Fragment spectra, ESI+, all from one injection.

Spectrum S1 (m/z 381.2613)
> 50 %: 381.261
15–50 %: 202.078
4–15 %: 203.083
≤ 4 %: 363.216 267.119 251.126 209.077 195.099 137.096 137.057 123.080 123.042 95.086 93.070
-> Best ion formula, uncertain: C20H38NaO5+. This ion alone may not settle the call. RT = 9.3 min

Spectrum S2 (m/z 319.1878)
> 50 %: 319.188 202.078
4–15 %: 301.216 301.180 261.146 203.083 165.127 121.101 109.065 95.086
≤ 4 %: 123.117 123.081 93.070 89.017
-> Ion formula C17H28NaO4+; adduct and structure open. This ion alone may not settle the call. RT = 9.3 min

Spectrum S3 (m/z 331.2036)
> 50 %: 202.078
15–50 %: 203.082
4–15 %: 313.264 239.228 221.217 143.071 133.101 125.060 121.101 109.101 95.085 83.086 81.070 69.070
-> Small ions: 133.101 C10H13+, 125.060 C7H9O2+, 121.101 C9H13+, 109.101 C8H13+, 95.085 C7H11+, 83.086 C6H11+, 81.070 C6H9+. No formula scored well. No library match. RT = 9.4 min

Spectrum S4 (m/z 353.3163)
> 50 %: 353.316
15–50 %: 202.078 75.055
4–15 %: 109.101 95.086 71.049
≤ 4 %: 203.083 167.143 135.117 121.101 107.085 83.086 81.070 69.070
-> Best ion formula, uncertain: C21H41N2O2+. This ion alone may not settle the call. RT = 9.4 min.
Annotated peaks: m/z 69.070 C5H9+; m/z 71.049 C4H7O+; m/z 75.055 C2H7N2O+; m/z 81.070 C6H9+; m/z 83.086 C6H11+; m/z 95.086 C7H11+; m/z 107.085 C8H11+; m/z 109.101 C8H13+; m/z 121.101 C9H13+; m/z 135.117 C10H15+; m/z 167.143 C11H19O+ (C10H22N2O lost); m/z 353.316 C21H41N2O2+ (precursor)

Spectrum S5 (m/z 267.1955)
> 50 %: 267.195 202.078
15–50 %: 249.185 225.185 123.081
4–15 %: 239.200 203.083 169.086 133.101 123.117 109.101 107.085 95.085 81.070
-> Ion C16H27O3+, likely [M+H]+ of C16H26O3; structure open. RT = 9.4 min.
Annotated peaks: m/z 81.070 C6H9+ (C10H18O3 lost); m/z 95.085 C7H11+ (C9H16O3 lost); m/z 107.085 C8H11+ (C8H16O3 lost); m/z 109.101 C8H13+ (C8H14O3 lost); m/z 123.081 C8H11O+ (C8H16O2 lost); m/z 123.117 C9H15+ (C7H12O3 lost); m/z 133.101 C10H13+ (C6H14O3 lost); m/z 169.086 C9H13O3+ (C7H14 lost); m/z 225.185 C14H25O2+ (C2H2O lost); m/z 239.200 C15H27O2+ (CO lost); m/z 249.185 C16H25O2+ (H2O lost); m/z 267.195 C16H27O3+ (precursor)

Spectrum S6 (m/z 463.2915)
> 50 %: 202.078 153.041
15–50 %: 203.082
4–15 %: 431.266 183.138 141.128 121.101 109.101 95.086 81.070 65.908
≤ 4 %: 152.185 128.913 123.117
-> Small ions: 141.128 C9H17O+, 109.101 C8H13+, 95.086 C7H11+, 81.070 C6H9+. Tentative formulas, best first: C24H39N4O5+ 0.20. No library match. RT = 9.4 min

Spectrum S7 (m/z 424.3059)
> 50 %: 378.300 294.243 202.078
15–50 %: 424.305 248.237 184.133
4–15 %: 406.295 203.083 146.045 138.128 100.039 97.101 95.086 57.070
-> Ion C24H42NO5+, likely [M+H]+ of C24H41NO5; structure open. Likely class: Carboxylic acids and derivatives. RT = 9.4 min.
Annotated peaks: m/z 57.070 C4H9+; m/z 95.086 C7H11+; m/z 97.101 C7H13+; m/z 100.039 C4H6NO2+; m/z 138.128 C9H16N+; m/z 146.045 C5H8NO4+; m/z 184.133 C10H18NO2+; m/z 248.237 C17H30N+ (C7H12O5 lost); m/z 294.243 C18H32NO2+ (C6H10O3 lost); m/z 378.300 C23H40NO3+ (CH2O2 lost); m/z 406.295 C24H40NO4+ (H2O lost); m/z 424.305 C24H42NO5+ (precursor)

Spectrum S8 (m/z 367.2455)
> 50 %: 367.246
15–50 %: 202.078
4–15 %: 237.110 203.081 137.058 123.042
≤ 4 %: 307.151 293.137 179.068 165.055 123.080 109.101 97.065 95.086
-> Ion formula C19H36NaO5+; adduct and structure open. This ion alone may not settle the call. RT = 9.4 min

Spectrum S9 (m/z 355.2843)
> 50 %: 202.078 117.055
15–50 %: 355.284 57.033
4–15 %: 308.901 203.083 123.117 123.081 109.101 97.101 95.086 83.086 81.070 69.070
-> Ion C21H39O4+, likely [M+H]+ of C21H38O4; structure open. RT = 9.4 min

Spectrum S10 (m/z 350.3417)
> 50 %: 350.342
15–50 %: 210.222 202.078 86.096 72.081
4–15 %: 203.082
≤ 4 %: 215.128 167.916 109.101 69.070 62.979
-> Best ion formula, uncertain: C23H44NO+. RT = 9.4 min.
Annotated peaks: m/z 69.070 C5H9+; m/z 72.081 C4H10N+; m/z 86.096 C5H12N+; m/z 109.101 C8H13+; m/z 210.222 C14H28N+ (C9H16O lost); m/z 350.342 C23H44NO+ (precursor)

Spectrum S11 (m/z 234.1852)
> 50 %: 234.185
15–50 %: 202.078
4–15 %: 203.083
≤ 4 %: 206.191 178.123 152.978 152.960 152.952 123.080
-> Best ion formula, uncertain: C15H24NO+. RT = 9.4 min

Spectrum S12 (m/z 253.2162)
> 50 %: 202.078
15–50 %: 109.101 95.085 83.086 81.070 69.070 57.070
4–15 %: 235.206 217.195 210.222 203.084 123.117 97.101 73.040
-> Ion C16H29O2+, likely [M+H]+ of C16H28O2; structure open. RT = 9.4 min.
Annotated peaks: m/z 57.070 C4H9+ (C12H20O2 lost); m/z 69.070 C5H9+ (C11H20O2 lost); m/z 81.070 C6H9+ (C10H20O2 lost); m/z 83.086 C6H11+ (C10H18O2 lost); m/z 95.085 C7H11+ (C9H18O2 lost); m/z 97.101 C7H13+ (C9H16O2 lost); m/z 109.101 C8H13+ (C8H16O2 lost); m/z 123.117 C9H15+ (C7H14O2 lost); m/z 217.195 C16H25+ (2 H2O lost); m/z 235.206 C16H27O+ (H2O lost)

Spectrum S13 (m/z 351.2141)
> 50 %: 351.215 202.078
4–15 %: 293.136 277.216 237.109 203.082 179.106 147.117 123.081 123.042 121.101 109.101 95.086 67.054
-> Best ion formula, uncertain: C18H32NaO5+. This scan alone may not settle the call. RT = 9.5 min

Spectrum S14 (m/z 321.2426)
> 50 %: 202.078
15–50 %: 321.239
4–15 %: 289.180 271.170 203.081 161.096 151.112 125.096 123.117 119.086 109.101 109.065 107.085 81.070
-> Small ions: 151.112 C10H15O+, 123.117 C9H15+, 119.086 C9H11+, 109.101 C8H13+, 109.065 C7H9O+, 81.070 C6H9+. No formula scored well. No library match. RT = 9.5 min

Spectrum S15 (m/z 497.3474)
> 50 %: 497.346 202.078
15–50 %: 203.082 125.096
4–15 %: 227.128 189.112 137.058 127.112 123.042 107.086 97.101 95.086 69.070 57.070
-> Small ions: 127.112 C8H15O+, 125.096 C8H13O+, 107.086 C8H11+, 97.101 C7H13+, 95.086 C7H11+, 69.070 C5H9+, 57.070 C4H9+. No formula scored well. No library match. RT = 9.5 min

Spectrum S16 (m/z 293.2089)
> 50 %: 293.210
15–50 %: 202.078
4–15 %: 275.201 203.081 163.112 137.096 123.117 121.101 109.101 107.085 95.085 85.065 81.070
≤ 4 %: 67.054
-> Small ions: 123.117 C9H15+, 109.101 C8H13+, 95.085 C7H11+, 85.065 C5H9O+, 81.070 C6H9+, 67.054 C5H7+. No formula scored well. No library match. RT = 9.5 min

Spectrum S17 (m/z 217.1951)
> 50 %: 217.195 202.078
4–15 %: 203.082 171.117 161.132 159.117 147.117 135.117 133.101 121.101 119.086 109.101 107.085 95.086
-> Best ion formula, uncertain: C16H25+. RT = 9.5 min

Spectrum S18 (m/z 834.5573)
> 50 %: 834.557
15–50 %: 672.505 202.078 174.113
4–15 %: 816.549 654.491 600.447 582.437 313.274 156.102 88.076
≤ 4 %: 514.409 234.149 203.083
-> Neutral losses: C6H10O5 to 672.505. Small ions: 174.113 C8H16NO3+, 156.102 C8H14NO2+, 88.076 C4H10NO+. No formula scored well. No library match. RT = 9.5 min

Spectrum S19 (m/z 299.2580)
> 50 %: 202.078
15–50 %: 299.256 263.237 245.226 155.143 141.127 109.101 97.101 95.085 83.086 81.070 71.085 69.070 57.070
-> Ion C18H35O3+, likely [M+H]+ of C18H34O3; structure open. RT = 9.5 min.
Annotated peaks: m/z 57.070 C4H9+; m/z 69.070 C5H9+; m/z 71.085 C5H11+; m/z 81.070 C6H9+; m/z 83.086 C6H11+; m/z 95.085 C7H11+; m/z 97.101 C7H13+; m/z 109.101 C8H13+ (C10H22O3 lost); m/z 141.127 C9H17O+ (C9H18O2 lost); m/z 155.143 C10H19O+ (C8H16O2 lost); m/z 245.226 C18H29+ (3 H2O lost); m/z 263.237 C18H31O+ (2 H2O lost); m/z 299.256 C18H35O3+ (precursor)

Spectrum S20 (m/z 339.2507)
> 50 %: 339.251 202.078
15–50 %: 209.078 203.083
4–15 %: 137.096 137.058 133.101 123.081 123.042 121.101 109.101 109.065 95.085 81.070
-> Small ions: 137.096 C9H13O+, 133.101 C10H13+, 123.081 C8H11O+, 121.101 C9H13+, 109.101 C8H13+, 109.065 C7H9O+, 95.085 C7H11+, 81.070 C6H9+. No formula scored well. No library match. RT = 9.5 min

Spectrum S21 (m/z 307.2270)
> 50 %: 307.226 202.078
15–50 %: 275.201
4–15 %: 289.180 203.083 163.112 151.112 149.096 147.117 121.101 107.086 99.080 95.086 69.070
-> Ion formula C19H31O3+; adduct and structure open. RT = 9.5 min

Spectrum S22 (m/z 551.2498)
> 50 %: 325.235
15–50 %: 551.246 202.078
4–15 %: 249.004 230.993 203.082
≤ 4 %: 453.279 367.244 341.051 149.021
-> Likely the lipid SQMG 14:0 (C23H44O11S, [M+Na]+). RT = 9.5 min.
Annotated peaks: m/z 325.235 C17H34NaO4+; m/z 551.246 C23H44NaO11S+ (precursor)

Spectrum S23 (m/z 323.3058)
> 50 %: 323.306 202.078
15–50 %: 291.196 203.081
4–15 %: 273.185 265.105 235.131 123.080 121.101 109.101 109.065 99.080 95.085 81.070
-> Small ions: 123.080 C8H11O+, 121.101 C9H13+, 109.101 C8H13+, 109.065 C7H9O+, 99.080 C6H11O+, 95.085 C7H11+, 81.070 C6H9+. No formula scored well. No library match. RT = 9.5 min

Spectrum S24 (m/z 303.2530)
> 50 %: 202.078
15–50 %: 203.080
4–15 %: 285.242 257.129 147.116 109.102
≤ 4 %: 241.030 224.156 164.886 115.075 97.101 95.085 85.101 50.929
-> Best ion formula, uncertain: C17H35O4+. Much of the strong signal is not assigned to this ion. RT = 9.5 min

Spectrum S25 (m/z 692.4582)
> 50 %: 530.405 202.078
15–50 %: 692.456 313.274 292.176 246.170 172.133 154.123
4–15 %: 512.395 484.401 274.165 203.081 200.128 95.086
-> Neutral losses: C6H10O5 to 530.405, C6H12O6 to 512.395. Small ions: 172.133 C9H18NO2+, 154.123 C9H16NO+, 95.086 C7H11+. No formula scored well. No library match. RT = 9.6 min

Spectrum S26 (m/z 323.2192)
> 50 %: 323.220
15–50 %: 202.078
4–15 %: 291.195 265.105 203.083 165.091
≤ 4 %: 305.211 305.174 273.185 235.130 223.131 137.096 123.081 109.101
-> Ion formula C17H32NaO4+; adduct and structure open. This ion alone may not settle the call. RT = 9.6 min

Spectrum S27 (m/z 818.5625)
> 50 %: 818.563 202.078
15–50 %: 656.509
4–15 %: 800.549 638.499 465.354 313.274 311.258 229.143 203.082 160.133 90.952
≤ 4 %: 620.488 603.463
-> Neutral losses: C6H10O5 to 656.509, C6H12O6 to 638.499. Small ions: 160.133 C8H18NO2+. No formula scored well. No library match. RT = 9.6 min

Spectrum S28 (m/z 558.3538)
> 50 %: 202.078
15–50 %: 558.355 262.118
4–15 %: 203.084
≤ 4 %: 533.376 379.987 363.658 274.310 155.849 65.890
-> Tentative formulas, best first: C27H54NNaO7P+ 0.48. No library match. RT = 9.6 min

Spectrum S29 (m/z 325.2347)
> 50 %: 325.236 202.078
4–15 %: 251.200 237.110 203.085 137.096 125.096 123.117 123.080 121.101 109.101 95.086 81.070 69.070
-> Small ions: 125.096 C8H13O+, 123.117 C9H15+, 123.080 C8H11O+, 121.101 C9H13+, 109.101 C8H13+, 95.086 C7H11+, 81.070 C6H9+, 69.070 C5H9+. No formula scored well. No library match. RT = 9.7 min

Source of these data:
Listed for the study as a whole: Synechococcus, environmental samples
Mass spectrometer: Orbitrap Exploris 480
Sample metadata: material: algal extract only; method: Pos mode, MS2, Orbitrap Exploris 480, C18
Study: DOM Interlab Ring Trial LCMS - Lab 26
